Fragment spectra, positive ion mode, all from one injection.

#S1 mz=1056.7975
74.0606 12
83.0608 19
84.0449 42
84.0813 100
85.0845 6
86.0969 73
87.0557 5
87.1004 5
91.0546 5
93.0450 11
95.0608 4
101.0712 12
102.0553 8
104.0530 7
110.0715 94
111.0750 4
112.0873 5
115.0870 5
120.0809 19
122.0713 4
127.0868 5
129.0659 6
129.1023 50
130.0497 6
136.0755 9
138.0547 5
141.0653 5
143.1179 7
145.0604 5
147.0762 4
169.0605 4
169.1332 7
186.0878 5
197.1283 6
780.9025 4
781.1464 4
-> Small ions: 130.0497 C5H8NO3+, 129.0659 C5H9N2O2+, 120.0809 C8H10N+, 110.0715 C5H8N3+, 102.0553 C4H8NO2+, 101.0712 C4H9N2O+, 93.0450 C5H5N2+, 86.0969 C5H12N+, 84.0813 C5H10N+, 84.0449 C4H6NO+, 83.0608 C4H7N2+, 74.0606 C3H8NO+. No confident formula. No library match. Retention time: 363 s.

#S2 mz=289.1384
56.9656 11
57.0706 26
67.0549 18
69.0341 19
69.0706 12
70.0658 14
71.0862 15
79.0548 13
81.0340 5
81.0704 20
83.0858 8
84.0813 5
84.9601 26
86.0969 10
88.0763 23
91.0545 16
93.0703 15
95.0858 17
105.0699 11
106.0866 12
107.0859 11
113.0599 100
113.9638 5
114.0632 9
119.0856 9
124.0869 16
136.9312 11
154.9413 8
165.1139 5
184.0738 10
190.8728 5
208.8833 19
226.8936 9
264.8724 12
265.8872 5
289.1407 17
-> Small ions: 124.0869 C6H10N3+, 119.0856 C9H11+, 113.0599 C6H9O2+, 107.0859 C8H11+, 106.0866 C4H12NO2+, 105.0699 C8H9+, 95.0858 C7H11+, 93.0703 C7H9+, 91.0545 C7H7+, 88.0763 C4H10NO+, 86.0969 C5H12N+, 83.0858 C6H11+, 81.0704 C6H9+, 79.0548 C6H7+, 71.0862 C5H11+, 70.0658 C4H8N+, 69.0706 C5H9+, 69.0341 C4H5O+, 67.0549 C5H7+, 57.0706 C4H9+. Candidate ion formulas, none certain: C12H21N2O6+, score 0.18. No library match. Retention time: 355 s.

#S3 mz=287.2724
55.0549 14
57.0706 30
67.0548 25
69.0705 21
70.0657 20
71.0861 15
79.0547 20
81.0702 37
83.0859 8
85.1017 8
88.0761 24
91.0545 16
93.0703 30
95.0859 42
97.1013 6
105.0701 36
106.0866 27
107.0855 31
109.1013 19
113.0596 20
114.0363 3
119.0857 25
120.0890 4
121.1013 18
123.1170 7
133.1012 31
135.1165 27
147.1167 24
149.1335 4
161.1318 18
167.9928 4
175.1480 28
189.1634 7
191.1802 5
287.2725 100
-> Small ions: 149.1335 C11H17+, 147.1167 C11H15+, 135.1165 C10H15+, 133.1012 C10H13+, 123.1170 C9H15+, 121.1013 C9H13+, 119.0857 C9H11+, 109.1013 C8H13+, 107.0855 C8H11+, 105.0701 C8H9+, 97.1013 C7H13+, 95.0859 C7H11+, 93.0703 C7H9+, 91.0545 C7H7+, 85.1017 C6H13+, 83.0859 C6H11+, 81.0702 C6H9+, 79.0547 C6H7+, 71.0861 C5H11+, 70.0657 C4H8N+, 69.0705 C5H9+, 67.0548 C5H7+, 57.0706 C4H9+, 55.0549 C4H7+. No confident formula. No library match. Retention time: 224 s.

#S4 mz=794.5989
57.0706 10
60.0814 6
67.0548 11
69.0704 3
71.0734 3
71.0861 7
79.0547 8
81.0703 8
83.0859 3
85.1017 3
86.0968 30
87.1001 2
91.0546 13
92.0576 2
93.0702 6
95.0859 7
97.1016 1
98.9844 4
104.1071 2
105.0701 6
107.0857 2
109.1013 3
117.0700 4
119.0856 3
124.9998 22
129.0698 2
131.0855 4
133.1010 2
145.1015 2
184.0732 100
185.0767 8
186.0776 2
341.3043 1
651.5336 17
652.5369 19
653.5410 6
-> Small ions: 105.0701 C8H9+, 95.0859 C7H11+, 93.0702 C7H9+, 91.0546 C7H7+, 86.0968 C5H12N+, 81.0703 C6H9+, 79.0547 C6H7+, 71.0861 C5H11+, 67.0548 C5H7+, 60.0814 C3H10N+, 57.0706 C4H9+. No confident formula. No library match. Retention time: 227 s.

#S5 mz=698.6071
55.0550 13 C4H7+
57.0706 18 C4H9+
67.0549 30 C5H7+
69.0704 28 C5H9+
71.0862 10 C5H11+
73.0476 9
79.0548 13 C6H7+
81.0705 57 C6H9+
83.0861 17 C6H11+
85.1017 9 C6H13+
91.0547 11 C7H7+
93.0704 26 C7H9+
95.0860 48 C7H11+
97.1015 5 C7H13+
105.0702 24 C8H9+
107.0859 18 C8H11+
109.1014 33 C8H13+
111.1173 9 C8H15+
119.0857 21 C9H11+
121.1011 18 C9H13+
123.1170 13 C9H15+
133.1013 18 C10H13+
135.1173 25 C10H15+
147.1169 39 C11H15+
149.1327 12 C11H17+
161.1325 35 C12H17+
175.1479 16 C13H19+
184.0736 17
189.1641 5 C14H21+
203.1803 8 C15H23+
311.2937 21
337.2732 28 C21H37O3+
355.0674 8
364.2612 5
369.3512 100 C27H45+
370.3547 32
-> C45H80NO4+; most likely C45H76O4 as [M+NH4]+. No structure assigned. Class: Steroids and steroid derivatives. (p = 0.89). Retention time: 295 s.

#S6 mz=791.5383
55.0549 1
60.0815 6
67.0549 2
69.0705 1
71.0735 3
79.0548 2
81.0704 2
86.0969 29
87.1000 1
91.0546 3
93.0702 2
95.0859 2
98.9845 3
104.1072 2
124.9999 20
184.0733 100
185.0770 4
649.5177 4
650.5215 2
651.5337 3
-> Ion formula probably C45H77NO8P+. Retention time: 224 s.

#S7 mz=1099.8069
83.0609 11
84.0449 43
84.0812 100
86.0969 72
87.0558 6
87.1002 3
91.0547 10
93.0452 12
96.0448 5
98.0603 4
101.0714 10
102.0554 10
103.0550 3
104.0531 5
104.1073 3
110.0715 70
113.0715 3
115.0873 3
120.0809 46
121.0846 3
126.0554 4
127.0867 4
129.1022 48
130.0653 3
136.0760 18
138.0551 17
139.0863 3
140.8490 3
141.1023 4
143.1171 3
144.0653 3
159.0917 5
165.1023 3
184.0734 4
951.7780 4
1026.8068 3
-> Small ions: 136.0760 C8H10NO+, 120.0809 C8H10N+, 110.0715 C5H8N3+, 102.0554 C4H8NO2+, 101.0714 C4H9N2O+, 96.0448 C5H6NO+, 93.0452 C5H5N2+, 91.0547 C7H7+, 87.0558 C3H7N2O+, 86.0969 C5H12N+, 84.0812 C5H10N+, 84.0449 C4H6NO+, 83.0609 C4H7N2+. No confident formula. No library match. Retention time: 366 s.

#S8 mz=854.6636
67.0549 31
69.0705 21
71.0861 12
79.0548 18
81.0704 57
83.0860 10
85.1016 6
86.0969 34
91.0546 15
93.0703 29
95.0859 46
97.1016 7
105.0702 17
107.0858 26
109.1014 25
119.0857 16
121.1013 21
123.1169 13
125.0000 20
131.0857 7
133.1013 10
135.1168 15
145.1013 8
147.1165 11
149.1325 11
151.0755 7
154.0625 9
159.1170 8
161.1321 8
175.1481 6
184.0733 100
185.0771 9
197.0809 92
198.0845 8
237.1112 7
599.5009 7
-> Small ions: 159.1170 C12H15+, 149.1325 C11H17+, 147.1165 C11H15+, 145.1013 C11H13+, 135.1168 C10H15+, 133.1013 C10H13+, 131.0857 C10H11+, 123.1169 C9H15+, 121.1013 C9H13+, 119.0857 C9H11+, 109.1014 C8H13+, 107.0858 C8H11+, 105.0702 C8H9+, 97.1016 C7H13+, 95.0859 C7H11+, 93.0703 C7H9+, 91.0546 C7H7+, 86.0969 C5H12N+, 85.1016 C6H13+, 83.0860 C6H11+, 81.0704 C6H9+, 79.0548 C6H7+, 71.0861 C5H11+, 69.0705 C5H9+, 67.0549 C5H7+. No confident formula. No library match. Retention time: 299 s.

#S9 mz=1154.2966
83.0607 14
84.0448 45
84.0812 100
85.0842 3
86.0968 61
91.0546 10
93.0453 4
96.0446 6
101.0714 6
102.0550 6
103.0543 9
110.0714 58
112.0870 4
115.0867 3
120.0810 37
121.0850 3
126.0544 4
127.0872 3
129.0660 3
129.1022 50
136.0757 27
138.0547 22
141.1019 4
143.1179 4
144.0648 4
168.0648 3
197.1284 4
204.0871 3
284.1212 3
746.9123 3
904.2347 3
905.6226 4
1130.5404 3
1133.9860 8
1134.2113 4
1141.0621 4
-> Small ions: 120.0810 C8H10N+, 110.0714 C5H8N3+, 103.0543 C8H7+, 102.0550 C4H8NO2+, 101.0714 C4H9N2O+, 96.0446 C5H6NO+, 91.0546 C7H7+, 86.0968 C5H12N+, 84.0812 C5H10N+, 84.0448 C4H6NO+, 83.0607 C4H7N2+. No confident formula. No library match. Retention time: 368 s.

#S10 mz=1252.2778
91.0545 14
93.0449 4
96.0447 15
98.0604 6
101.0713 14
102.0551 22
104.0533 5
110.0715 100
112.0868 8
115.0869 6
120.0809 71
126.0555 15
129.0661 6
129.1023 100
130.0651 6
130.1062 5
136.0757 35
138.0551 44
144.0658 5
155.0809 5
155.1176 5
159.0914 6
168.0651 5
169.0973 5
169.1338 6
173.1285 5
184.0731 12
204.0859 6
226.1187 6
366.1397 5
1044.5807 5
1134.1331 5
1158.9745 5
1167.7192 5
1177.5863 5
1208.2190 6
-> Small ions: 159.0914 C10H11N2+, 144.0658 C6H10NO3+, 130.0651 C9H8N+, 129.0661 C5H9N2O2+, 126.0555 C6H8NO2+, 120.0809 C8H10N+, 115.0869 C5H11N2O+, 112.0868 C5H10N3+, 110.0715 C5H8N3+, 102.0551 C4H8NO2+, 101.0713 C4H9N2O+, 98.0604 C5H8NO+, 96.0447 C5H6NO+, 91.0545 C7H7+. No confident formula. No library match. Retention time: 362 s.

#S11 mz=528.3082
55.0549 1
57.0342 2
57.0706 5 C4H9+
60.0815 21 C3H10N+
61.0849 3
62.0608 2
67.0549 6 C5H7+
71.0735 7
79.0548 6 C6H7+
81.0705 4 C6H9+
86.0969 61 C5H12N+
87.1001 19
88.1034 1
91.0546 5 C7H7+
93.0702 4 C7H9+
95.0859 3
98.9844 6 H4O4P+
104.1073 100 C5H14NO+
105.0701 3
105.1105 33
106.1121 6
119.0855 2
124.9999 30 C2H6O4P+
126.0033 5
127.0039 8
184.0733 89
185.0769 34
186.0777 29
187.0808 2
342.3058 1
385.2734 2
386.2757 5
387.2880 8
508.3662 9
509.3666 2
526.3770 40
-> Ion formula probably C27H47NO7P+. This spectrum alone may not be enough to confirm it. (p = 0.60). Retention time: 176 s.

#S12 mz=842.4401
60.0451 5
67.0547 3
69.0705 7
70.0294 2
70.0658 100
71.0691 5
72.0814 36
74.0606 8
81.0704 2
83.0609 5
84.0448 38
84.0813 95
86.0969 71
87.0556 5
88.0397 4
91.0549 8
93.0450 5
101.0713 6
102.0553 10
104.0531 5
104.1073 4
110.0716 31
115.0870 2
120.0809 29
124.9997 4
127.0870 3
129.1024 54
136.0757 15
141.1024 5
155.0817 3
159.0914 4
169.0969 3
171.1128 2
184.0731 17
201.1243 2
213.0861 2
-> Small ions: 120.0809 C8H10N+, 110.0716 C5H8N3+, 102.0553 C4H8NO2+, 101.0713 C4H9N2O+, 93.0450 C5H5N2+, 91.0549 C7H7+, 87.0556 C3H7N2O+, 86.0969 C5H12N+, 84.0813 C5H10N+, 84.0448 C4H6NO+, 74.0606 C3H8NO+, 72.0814 C4H10N+, 70.0658 C4H8N+, 69.0705 C5H9+, 60.0451 C2H6NO+. No confident formula. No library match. Retention time: 360 s.

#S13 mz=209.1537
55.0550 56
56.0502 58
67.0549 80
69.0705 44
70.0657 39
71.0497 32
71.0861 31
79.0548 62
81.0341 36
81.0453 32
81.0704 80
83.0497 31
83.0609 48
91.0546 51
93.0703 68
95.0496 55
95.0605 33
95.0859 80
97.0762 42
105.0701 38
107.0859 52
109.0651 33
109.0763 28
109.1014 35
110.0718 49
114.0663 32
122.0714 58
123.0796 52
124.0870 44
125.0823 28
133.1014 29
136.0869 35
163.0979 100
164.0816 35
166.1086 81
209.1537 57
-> Small ions: 136.0869 C7H10N3+, 133.1014 C10H13+, 109.1014 C8H13+, 109.0651 C7H9O+, 107.0859 C8H11+, 105.0701 C8H9+, 95.0859 C7H11+, 95.0496 C6H7O+, 93.0703 C7H9+, 91.0546 C7H7+, 83.0497 C5H7O+, 81.0704 C6H9+, 81.0341 C5H5O+, 79.0548 C6H7+, 71.0861 C5H11+, 71.0497 C4H7O+, 69.0705 C5H9+, 67.0549 C5H7+, 55.0550 C4H7+. No confident formula. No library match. Retention time: 316 s.

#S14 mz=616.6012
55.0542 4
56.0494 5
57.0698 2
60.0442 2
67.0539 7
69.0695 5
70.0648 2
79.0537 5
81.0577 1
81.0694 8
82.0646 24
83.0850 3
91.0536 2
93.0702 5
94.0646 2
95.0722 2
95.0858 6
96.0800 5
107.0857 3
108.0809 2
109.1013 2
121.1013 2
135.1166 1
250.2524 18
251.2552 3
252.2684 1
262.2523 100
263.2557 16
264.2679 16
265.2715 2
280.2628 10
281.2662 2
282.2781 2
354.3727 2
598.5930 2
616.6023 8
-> Composition C41H78NO2+; not identified further. Retention time: 275 s.

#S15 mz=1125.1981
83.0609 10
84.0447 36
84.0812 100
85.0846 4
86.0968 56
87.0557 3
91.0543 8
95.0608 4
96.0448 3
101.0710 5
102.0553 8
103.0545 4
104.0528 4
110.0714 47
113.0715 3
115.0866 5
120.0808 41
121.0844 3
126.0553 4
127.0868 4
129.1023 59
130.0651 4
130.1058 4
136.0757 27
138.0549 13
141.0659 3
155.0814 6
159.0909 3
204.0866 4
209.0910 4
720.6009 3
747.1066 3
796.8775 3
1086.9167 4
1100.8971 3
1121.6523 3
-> Small ions: 120.0808 C8H10N+, 115.0866 C5H11N2O+, 110.0714 C5H8N3+, 102.0553 C4H8NO2+, 101.0710 C4H9N2O+, 91.0543 C7H7+, 86.0968 C5H12N+, 84.0812 C5H10N+, 84.0447 C4H6NO+, 83.0609 C4H7N2+. No confident formula. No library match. Retention time: 367 s.

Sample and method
Source: Mus musculus
Instrument: Q Exactive
Study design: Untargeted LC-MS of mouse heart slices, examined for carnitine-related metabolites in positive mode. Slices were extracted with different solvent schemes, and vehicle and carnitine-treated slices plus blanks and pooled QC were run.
Extract: dichloromethane-methanol (3:1)
Material: heart slices
Method: C8 column, positive mode, Q Exactive
Study: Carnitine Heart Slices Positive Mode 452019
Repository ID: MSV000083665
